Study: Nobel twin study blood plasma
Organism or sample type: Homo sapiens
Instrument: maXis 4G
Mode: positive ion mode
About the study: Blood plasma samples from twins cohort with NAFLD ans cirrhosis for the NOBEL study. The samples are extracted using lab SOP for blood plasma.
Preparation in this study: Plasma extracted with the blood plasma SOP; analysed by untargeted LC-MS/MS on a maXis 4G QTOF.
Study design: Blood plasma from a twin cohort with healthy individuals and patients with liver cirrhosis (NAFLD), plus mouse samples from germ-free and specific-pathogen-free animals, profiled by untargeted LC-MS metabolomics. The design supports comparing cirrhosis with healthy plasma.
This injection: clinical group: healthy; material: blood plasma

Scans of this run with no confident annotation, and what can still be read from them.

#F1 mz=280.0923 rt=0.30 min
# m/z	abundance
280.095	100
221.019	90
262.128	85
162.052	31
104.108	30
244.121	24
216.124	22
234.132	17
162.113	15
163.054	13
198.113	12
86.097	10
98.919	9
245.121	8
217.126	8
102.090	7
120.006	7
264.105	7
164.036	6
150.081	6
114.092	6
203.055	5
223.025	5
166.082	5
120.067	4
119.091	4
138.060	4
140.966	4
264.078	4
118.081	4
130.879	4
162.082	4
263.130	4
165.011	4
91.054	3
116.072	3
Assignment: Precursor loses C3H9N to 221.019. Small ions: 86.097 C5H12N+. Formula: undetermined. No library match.

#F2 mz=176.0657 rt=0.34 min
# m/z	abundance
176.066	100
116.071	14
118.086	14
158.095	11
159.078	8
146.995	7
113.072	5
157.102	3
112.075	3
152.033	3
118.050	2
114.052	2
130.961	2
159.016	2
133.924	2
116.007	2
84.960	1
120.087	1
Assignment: Small ions: 118.050 C4H8NO3+. Formula: undetermined. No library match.

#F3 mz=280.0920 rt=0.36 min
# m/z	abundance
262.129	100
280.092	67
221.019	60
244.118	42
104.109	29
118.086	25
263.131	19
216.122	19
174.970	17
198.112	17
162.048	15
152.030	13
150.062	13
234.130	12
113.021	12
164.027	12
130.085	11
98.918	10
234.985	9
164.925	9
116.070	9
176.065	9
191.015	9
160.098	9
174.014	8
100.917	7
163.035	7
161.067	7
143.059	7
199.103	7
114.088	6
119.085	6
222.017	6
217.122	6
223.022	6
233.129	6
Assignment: Tentative composition C8H20NNaO6P+. Much of the strong signal is not assigned to this ion.

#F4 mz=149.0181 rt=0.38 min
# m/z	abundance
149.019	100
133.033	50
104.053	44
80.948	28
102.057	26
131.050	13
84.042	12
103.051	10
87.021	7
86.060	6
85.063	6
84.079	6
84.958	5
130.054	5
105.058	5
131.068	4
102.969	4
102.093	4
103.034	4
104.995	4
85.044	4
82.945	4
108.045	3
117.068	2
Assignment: Formula: undetermined. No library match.

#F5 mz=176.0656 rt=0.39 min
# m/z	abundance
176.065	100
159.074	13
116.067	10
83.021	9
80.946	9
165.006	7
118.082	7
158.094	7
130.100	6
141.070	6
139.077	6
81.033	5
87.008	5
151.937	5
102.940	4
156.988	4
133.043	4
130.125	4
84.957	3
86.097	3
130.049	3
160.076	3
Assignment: Small ions: 130.049 C5H8NO3+, 87.008 C3H3O3+. Formula: undetermined. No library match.

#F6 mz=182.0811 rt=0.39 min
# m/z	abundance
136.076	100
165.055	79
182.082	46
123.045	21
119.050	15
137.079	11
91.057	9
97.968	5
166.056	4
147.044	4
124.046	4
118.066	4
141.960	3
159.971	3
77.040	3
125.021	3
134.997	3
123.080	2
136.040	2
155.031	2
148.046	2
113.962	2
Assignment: Best structure, with high confidence: Tyrosine, NC(Cc1ccc(O)cc1)C(=O)O (C9H11NO3, [M+H]+). Likely class: Carboxylic acids and derivatives. A better scan would help confirm this.
Assigned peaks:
182.082 C9H12NO3+ (precursor)
165.055 C9H9O3+
136.076 C8H10NO+ tyrosine immonium
119.050 C8H7O+
Structure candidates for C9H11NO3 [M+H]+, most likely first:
Tyrosine, NC(Cc1ccc(O)cc1)C(=O)O (0.91)
other (0.09)

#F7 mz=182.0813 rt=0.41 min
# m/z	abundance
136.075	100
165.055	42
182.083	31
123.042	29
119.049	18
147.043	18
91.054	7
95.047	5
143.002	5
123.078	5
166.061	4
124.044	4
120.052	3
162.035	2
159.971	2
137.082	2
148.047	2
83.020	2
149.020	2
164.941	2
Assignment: [M+H]+ of C9H11NO3, probably Tyrosine, NC(Cc1ccc(O)cc1)C(=O)O. Likely class: Carboxylic acids and derivatives. A better scan would help confirm this.
Assigned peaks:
182.083 C9H12NO3+ (precursor)
165.055 C9H9O3+
147.043 C9H7O2+
136.075 C8H10NO+ tyrosine immonium
119.049 C8H7O+
91.054 C7H7+ benzyl/tropylium
Structure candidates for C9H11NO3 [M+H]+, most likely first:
Tyrosine, NC(Cc1ccc(O)cc1)C(=O)O (0.88)
other (0.12)

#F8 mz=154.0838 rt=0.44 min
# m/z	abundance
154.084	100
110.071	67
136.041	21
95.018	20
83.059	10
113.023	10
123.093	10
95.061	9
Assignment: Tentative composition C6H13NNaO2+. A better scan would help confirm this.

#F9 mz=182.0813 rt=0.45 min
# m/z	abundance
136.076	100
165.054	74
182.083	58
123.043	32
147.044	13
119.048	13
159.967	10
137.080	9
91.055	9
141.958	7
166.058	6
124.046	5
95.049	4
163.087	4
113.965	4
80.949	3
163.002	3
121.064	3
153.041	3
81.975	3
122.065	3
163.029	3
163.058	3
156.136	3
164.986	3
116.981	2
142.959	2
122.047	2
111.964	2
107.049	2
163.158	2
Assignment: Precursor loses NH3 to 165.054, H2O + NH3 to 147.044, CH2O2 to 136.076. Small ions: 123.043 C7H7O2+. Formula: undetermined. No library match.

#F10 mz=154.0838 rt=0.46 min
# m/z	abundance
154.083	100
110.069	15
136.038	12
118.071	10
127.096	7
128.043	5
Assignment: Tentative composition C6H13NNaO2+. A better scan would help confirm this.

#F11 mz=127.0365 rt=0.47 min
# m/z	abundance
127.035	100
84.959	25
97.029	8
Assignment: Tentative composition C4H8NaO3+. A better scan would help confirm this.

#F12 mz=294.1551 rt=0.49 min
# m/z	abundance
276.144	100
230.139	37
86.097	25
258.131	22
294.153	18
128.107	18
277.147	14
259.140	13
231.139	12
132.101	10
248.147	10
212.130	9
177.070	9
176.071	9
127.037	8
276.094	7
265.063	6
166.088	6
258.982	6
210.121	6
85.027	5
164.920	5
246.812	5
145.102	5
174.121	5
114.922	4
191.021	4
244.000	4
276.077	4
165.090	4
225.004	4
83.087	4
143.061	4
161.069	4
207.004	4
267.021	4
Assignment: Ion C12H24NO7+, likely [M+H]+ of C12H23NO7; structure open.
Assigned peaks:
294.153 C12H24NO7+ (precursor)
276.144 C12H22NO6+
230.139 C11H20NO4+
176.071 C10H10NO2+
165.090 C10H13O2+
132.101 C6H14NO2+
128.107 C7H14NO+
86.097 C5H12N+

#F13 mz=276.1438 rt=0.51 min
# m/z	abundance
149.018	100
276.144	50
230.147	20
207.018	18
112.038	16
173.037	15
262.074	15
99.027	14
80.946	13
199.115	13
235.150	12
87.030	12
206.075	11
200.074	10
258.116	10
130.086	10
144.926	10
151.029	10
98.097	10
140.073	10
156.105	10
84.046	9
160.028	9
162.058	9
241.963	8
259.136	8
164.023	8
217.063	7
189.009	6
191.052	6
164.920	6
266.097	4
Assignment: The ion is C12H22NO6+. A better scan would help confirm this. Much of the strong signal is not assigned to this ion.

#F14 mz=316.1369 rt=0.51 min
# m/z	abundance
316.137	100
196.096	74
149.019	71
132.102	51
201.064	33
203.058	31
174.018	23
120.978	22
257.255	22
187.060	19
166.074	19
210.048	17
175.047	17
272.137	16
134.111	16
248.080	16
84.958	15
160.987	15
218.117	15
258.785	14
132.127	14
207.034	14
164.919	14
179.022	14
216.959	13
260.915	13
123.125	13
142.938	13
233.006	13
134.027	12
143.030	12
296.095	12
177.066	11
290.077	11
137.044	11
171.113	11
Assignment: The ion is C12H23NNaO7+. Another ion of the same compound would help confirm this. Much of the strong signal is not assigned to this ion.

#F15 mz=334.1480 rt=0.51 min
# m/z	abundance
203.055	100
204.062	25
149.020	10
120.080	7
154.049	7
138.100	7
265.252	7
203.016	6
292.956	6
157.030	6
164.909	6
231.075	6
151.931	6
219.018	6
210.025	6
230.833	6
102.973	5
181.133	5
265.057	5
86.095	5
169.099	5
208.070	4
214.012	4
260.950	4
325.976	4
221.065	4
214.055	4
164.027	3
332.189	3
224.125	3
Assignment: Tentative composition C18H24NO3S+. A better scan would help confirm this. Much of the strong signal is not assigned to this ion.

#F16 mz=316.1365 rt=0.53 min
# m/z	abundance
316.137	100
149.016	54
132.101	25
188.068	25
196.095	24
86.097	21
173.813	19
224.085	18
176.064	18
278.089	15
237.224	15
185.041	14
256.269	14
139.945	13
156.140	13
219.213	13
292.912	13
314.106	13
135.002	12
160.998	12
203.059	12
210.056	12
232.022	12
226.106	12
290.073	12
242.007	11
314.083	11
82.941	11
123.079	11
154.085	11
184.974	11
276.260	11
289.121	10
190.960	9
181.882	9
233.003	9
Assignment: The ion is C12H23NNaO7+. Another ion of the same compound would help confirm this. Much of the strong signal is not assigned to this ion.
